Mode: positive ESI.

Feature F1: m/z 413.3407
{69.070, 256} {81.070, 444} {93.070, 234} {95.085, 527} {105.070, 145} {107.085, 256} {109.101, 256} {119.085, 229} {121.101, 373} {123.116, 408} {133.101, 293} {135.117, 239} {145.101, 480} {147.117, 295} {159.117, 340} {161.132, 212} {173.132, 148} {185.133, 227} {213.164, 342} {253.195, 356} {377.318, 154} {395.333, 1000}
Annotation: Ion formula C28H45O2+; adduct and structure open. Estimated probability 1.00. Retention time: 297 s.
Ranked candidates for C28H44O2 [M+H]+: 1alpha-hydroxyvitamin D2, C=C1C(=CC=C2CCCC3(C)C2CCC3C(C)C=CC(C)C(C)C)CC(O)CC1O (11%) | 3beta-hydroxyergosta-8,24(28)-dien-7-one, C=C(CCC(C)C1CCC2C3=C(CCC21C)C1(C)CCC(O)CC1CC3=O)C(C)C (5%) | something else (84%)
Peaks: 377.318: C28H41+ (loss of 2 H2O) | 253.195: C19H25+ (loss of C9H20O2) | 213.164: C16H21+ | 185.133: C14H17+ | 173.132: C13H17+ | 161.132: C12H17+ | 159.117: C12H15+ | 147.117: C11H15+ | 145.101: C11H13+ | 135.117: C10H15+ | 133.101: C10H13+ | 123.116: C9H15+ | 121.101: C9H13+ | 119.085: C9H11+ | 109.101: C8H13+ | 107.085: C8H11+ | 105.070: C8H9+ | 95.085: C7H11+ | 93.070: C7H9+ | 81.070: C6H9+ | 69.070: C5H9+

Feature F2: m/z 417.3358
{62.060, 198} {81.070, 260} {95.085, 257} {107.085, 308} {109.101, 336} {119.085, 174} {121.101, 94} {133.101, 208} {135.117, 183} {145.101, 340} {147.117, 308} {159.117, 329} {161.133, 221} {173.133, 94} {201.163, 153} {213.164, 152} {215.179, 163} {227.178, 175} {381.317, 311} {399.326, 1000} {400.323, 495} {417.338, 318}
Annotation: C27H45O3+; most likely C27H48O5 as [M+H-2H2O]+. No structure assigned. Likely class: Steroids and steroid derivatives. Estimated probability 0.88. Retention time: 303 s.
Ranked candidates for C27H48O5 [M+H-2H2O]+: CC(CO)CC(O)CC(C)C1CCC2C3C(O)CC4CC(O)CCC4(C)C3CC(O)C12C (6%) | Latimerol, CC(CCCC(CO)CO)C1CCC2C3C(O)CC4CC(O)CCC4(C)C3CC(O)C12C (5%) | 5beta-Bufol, CC(CCCC(C)(O)CO)C1CCC2C3C(O)CC4CC(O)CCC4(C)C3CC(O)C12C (4%) | something else (85%)
Peaks: 417.338: C27H45O3+ precursor | 399.326: C27H43O2+ (loss of H2O) | 227.178: C17H23+ (loss of C10H22O3) | 215.179: C16H23+ | 213.164: C16H21+ | 201.163: C15H21+ | 173.133: C13H17+ | 161.133: C12H17+ | 159.117: C12H15+ | 147.117: C11H15+ | 145.101: C11H13+ | 135.117: C10H15+ | 133.101: C10H13+ | 121.101: C9H13+ | 119.085: C9H11+ | 109.101: C8H13+ | 107.085: C8H11+ | 95.085: C7H11+ | 81.070: C6H9+

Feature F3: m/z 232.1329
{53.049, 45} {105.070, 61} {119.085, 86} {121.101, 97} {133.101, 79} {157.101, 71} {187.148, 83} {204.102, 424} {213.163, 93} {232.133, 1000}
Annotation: [M+H]+ of C14H17NO2; best candidate, uncertain: 7-Diethylamino-4-methylcoumarin, CCN(CC)c1ccc2c(C)cc(=O)oc2c1. Estimated probability 0.64. Retention time: 269 s.
Ranked candidates for C14H17NO2 [M+H]+: 7-Diethylamino-4-methylcoumarin, CCN(CC)c1ccc2c(C)cc(=O)oc2c1 (64%) | something else (36%)
Peaks: 232.133: C14H18NO2+ precursor | 204.102: C12H14NO2+ (loss of C2H4) | 157.101: C12H13+ (loss of C2H5NO2) | 133.101: C10H13+ (loss of C4H5NO2) | 121.101: C9H13+ (loss of C5H5NO2) | 119.085: C9H11+ (loss of C5H7NO2) | 105.070: C8H9+ (loss of C6H9NO2)

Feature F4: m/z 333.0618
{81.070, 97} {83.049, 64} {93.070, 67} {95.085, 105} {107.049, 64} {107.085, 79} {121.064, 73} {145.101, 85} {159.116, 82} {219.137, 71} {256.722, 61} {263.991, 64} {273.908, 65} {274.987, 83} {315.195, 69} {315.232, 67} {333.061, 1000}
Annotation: [M+Na]+ of C12H14N4O4S, probably Sulfadimethoxine, COc1cc(NS(=O)(=O)c2ccc(N)cc2)nc(OC)n1. Likely class: Benzene and substituted derivatives. This ion alone may not settle the call. Estimated probability 0.74. Retention time: 228 s.
Peaks: 333.061: C12H14N4NaO4S+ precursor | 121.064: C8H9O+ | 107.085: C8H11+ | 107.049: C7H7O+ | 95.085: C7H11+ | 93.070: C7H9+ | 83.049: C5H7O+ | 81.070: C6H9+

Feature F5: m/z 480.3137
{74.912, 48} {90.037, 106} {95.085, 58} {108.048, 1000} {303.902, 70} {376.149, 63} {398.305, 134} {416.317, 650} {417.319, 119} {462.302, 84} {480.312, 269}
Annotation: C27H46NO4S+; most likely C27H45NO4S as [M+H]+. No structure assigned. Likely class: Steroids and steroid derivatives. Estimated probability 0.77. Retention time: 240 s.
Ranked candidates for C27H45NO4S [M+H]+: CC(CCC(=O)NCCS(C)=O)C1CCC2C3C(=O)CC4CC(O)CCC4(C)C3CCC12C (in silico) (17%) | something else (83%)
Peaks: 480.312: C27H46NO4S+ precursor | 462.302: C27H44NO3S+ (loss of H2O) | 398.305: C26H40NO2+ (loss of CH6O2S) | 108.048: C3H10NOS+ | 95.085: C7H11+ | 90.037: C3H8NS+

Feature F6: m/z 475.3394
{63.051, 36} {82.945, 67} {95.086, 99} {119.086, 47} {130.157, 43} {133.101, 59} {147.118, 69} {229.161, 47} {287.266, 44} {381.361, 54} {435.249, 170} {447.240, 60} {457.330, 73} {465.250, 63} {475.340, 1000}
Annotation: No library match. No confident formula. Losses from the precursor: H2O to 457.330. By mass alone: 133.101 C10H13+, 119.086 C9H11+, 95.086 C7H11+. Retention time: 313 s.

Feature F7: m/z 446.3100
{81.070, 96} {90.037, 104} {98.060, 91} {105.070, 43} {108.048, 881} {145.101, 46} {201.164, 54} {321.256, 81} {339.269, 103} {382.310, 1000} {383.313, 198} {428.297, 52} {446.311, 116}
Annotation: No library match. No confident formula. By mass alone: 98.060 C5H8NO+, 81.070 C6H9+. Retention time: 263 s.

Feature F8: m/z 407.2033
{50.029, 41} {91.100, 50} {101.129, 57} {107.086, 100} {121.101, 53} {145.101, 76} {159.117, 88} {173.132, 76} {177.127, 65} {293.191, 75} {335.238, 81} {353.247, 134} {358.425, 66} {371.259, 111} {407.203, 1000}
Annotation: Ion formula probably C20H32NaO7+. This spectrum alone may not be enough to confirm it. Retention time: 206 s.

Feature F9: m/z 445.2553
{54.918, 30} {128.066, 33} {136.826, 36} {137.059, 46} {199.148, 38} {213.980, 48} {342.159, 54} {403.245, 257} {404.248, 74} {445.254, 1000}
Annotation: Ion formula probably C24H38NaO6+. Estimated probability 0.89. Retention time: 248 s.
Ranked candidates for C24H38O6 [M+Na]+: CCCCCCCCCCCC(Cc1cc(O)cc(OC)c1OC(C)=O)OC(C)=O (15%) | something else (85%)
Peaks: 445.254: C24H38NaO6+ precursor | 403.245: C22H36NaO5+ (loss of C2H2O) | 199.148: C15H19+ | 137.059: C8H9O2+

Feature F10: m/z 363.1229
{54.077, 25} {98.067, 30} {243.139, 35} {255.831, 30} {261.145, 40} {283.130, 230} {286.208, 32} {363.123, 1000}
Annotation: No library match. No confident formula. Retention time: 265 s.

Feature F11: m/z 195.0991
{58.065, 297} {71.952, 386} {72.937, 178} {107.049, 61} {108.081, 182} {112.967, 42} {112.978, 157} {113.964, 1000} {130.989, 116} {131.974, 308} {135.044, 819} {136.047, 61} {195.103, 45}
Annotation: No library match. No confident formula. By mass alone: 58.065 C3H8N+. Retention time: 208 s.

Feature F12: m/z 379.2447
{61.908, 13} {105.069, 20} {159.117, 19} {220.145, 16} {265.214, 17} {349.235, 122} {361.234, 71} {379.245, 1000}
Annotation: Ion formula probably C20H36NaO5+. A better scan would help confirm this. Estimated probability 0.83. Retention time: 254 s.
Peaks: 379.245: C20H36NaO5+ precursor | 361.234: C20H34NaO4+ (loss of H2O) | 349.235: C19H34NaO4+ (loss of CH2O) | 265.214: C15H30NaO2+ (loss of C5H6O3) | 159.117: C12H15+ | 105.069: C8H9+

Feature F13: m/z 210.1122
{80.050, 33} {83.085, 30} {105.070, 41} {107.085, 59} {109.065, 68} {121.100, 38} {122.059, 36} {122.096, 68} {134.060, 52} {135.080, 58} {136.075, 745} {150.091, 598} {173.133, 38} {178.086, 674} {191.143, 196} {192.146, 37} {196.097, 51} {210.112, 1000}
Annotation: C11H16NO3+; most likely C11H15NO3 as [M+H]+. No structure assigned. Estimated probability 0.84. Retention time: 203 s.
Peaks: 210.112: C11H16NO3+ precursor | 196.097: C10H14NO3+ (loss of CH2) | 178.086: C10H12NO2+ (loss of CH4O) | 150.091: C9H12NO+ (loss of C2H4O2) | 136.075: C8H10NO+ (loss of C3H6O2) | 135.080: C9H11O+ (loss of C2H5NO2) | 134.060: C8H8NO+ (loss of C3H8O2) | 122.096: C8H12N+ (loss of C3H4O3) | 122.059: C7H8NO+ (loss of C4H8O2) | 121.100: C9H13+ (loss of C2H3NO3) | 109.065: C7H9O+ (loss of C4H7NO2) | 107.085: C8H11+ (loss of C3H5NO3) | 105.070: C8H9+ (loss of C3H7NO3) | 83.085: C6H11+ (loss of C5H5NO3) | 80.050: C5H6N+ (loss of C6H10O3)

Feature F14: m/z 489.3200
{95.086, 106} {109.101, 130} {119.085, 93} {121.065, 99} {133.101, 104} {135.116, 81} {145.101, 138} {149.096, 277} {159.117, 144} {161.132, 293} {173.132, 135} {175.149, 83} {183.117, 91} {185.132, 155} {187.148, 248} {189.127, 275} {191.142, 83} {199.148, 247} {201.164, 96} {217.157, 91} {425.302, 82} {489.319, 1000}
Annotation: Ion formula probably C29H45O6+. Estimated probability 0.61. Retention time: 266 s.
Peaks: 489.319: C29H45O6+ precursor | 217.157: C15H21O+ | 201.164: C15H21+ | 199.148: C15H19+ | 191.142: C13H19O+ | 189.127: C13H17O+ | 187.148: C14H19+ | 185.132: C14H17+ | 183.117: C14H15+ | 175.149: C13H19+ | 173.132: C13H17+ | 161.132: C12H17+ | 159.117: C12H15+ | 149.096: C10H13O+ | 145.101: C11H13+ | 135.116: C10H15+ | 133.101: C10H13+ | 121.065: C8H9O+ | 119.085: C9H11+ | 109.101: C8H13+ | 95.086: C7H11+

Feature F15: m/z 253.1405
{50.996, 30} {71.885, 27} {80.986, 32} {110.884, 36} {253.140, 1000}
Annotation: Ion formula probably C12H22NaO4+. Retention time: 266 s.

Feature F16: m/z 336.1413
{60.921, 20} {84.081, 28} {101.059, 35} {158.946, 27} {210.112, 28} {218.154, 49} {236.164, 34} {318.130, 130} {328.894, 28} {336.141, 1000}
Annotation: Ion formula probably C15H23NNaO6+. Estimated probability 0.71. Retention time: 198 s.
Peaks: 336.141: C15H23NNaO6+ precursor | 318.130: C15H21NNaO5+ (loss of H2O) | 218.154: C14H20NO+ (loss of CH3NaO5) | 210.112: C11H16NO3+ (loss of C4H7NaO3) | 101.059: C5H9O2+ | 84.081: C5H10N+

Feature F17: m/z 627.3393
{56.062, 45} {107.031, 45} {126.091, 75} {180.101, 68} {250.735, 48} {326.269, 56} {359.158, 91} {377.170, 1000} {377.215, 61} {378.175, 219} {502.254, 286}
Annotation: Ion formula probably C33H47N4O8+. Estimated probability 0.63. Retention time: 224 s.
Peaks: 502.254: C26H36N3O7+ (loss of C7H11NO) | 377.170: C19H25N2O6+ | 326.269: C19H36NO3+ | 180.101: C10H14NO2+ | 126.091: C7H12NO+

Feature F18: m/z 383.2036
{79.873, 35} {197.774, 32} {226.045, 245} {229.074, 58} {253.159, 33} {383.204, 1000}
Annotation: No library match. Candidate ion formulas, none certain: C24H31O2S+, score 0.22. Retention time: 207 s.

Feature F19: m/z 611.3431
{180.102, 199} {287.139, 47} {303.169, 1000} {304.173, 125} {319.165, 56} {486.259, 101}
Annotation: C33H47N4O7+; most likely C33H46N4O7 as [M+H]+. No structure assigned. A better scan would help confirm this. Estimated probability 0.71. Retention time: 244 s.
Peaks: 486.259: C26H36N3O6+ (loss of C7H11NO) | 319.165: C17H23N2O4+ | 303.169: C17H23N2O3+ | 287.139: C16H19N2O3+ | 180.102: C10H14NO2+

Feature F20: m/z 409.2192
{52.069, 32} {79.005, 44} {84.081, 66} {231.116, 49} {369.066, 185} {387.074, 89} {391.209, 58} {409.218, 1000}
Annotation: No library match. No confident formula. Losses from the precursor: H2O to 391.209. By mass alone: 84.081 C5H10N+. Retention time: 203 s.

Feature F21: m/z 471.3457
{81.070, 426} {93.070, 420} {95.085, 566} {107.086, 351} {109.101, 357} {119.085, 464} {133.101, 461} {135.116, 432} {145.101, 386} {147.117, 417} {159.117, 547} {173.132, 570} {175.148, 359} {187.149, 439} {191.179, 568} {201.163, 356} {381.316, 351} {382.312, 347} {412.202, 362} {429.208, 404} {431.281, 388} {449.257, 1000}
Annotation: Ion formula C30H47O4+; adduct and structure open. Estimated probability 0.98. Retention time: 304 s.
Peaks: 381.316: C27H41O+ (loss of C3H6O3) | 201.163: C15H21+ | 191.179: C14H23+ | 187.149: C14H19+ | 175.148: C13H19+ | 173.132: C13H17+ | 159.117: C12H15+ | 147.117: C11H15+ | 145.101: C11H13+ | 135.116: C10H15+ | 133.101: C10H13+ | 119.085: C9H11+ | 109.101: C8H13+ | 107.086: C8H11+ | 95.085: C7H11+ | 93.070: C7H9+ | 81.070: C6H9+

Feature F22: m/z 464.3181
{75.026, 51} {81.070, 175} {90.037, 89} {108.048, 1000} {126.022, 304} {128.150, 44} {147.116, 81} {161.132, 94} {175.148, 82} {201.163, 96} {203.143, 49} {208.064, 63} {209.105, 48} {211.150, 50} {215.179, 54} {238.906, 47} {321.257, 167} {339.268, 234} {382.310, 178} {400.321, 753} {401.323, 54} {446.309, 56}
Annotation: Ion formula probably C27H46NO3S+. Estimated probability 0.75. Retention time: 259 s.
Ranked candidates for C27H47NO4S [M+H-H2O]+: CC(CCC(=O)NCCS(C)=O)C1CCC2C3C(O)CC4CC(O)CCC4(C)C3CCC12C (17%) | CC(CCC(=O)NCCS(C)=O)C1CCC2C3CC(O)C4CC(O)CCC4(C)C3CCC12C (in silico) (12%) | something else (71%)
Peaks: 446.309: C27H44NO2S+ (loss of H2O) | 400.321: C26H42NO2+ (loss of CH4OS) | 382.310: C26H40NO+ (loss of CH6O2S) | 339.268: C24H35O+ (loss of C3H11NO2S) | 321.257: C24H33+ (loss of C3H13NO3S) | 215.179: C16H23+ | 203.143: C14H19O+ | 201.163: C15H21+ | 175.148: C13H19+ | 161.132: C12H17+ | 147.116: C11H15+ | 126.022: C2H8NO3S+ | 108.048: C3H10NOS+ | 90.037: C3H8NS+ | 81.070: C6H9+ | 75.026: C3H7S+

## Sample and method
Organism or sample type: Rattus
Acquired on: Q Exactive
Preparation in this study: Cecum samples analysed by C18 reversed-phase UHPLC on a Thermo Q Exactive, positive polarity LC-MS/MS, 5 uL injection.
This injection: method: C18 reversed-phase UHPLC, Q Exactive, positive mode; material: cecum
Dataset: SEED - Rat Cecum
Repository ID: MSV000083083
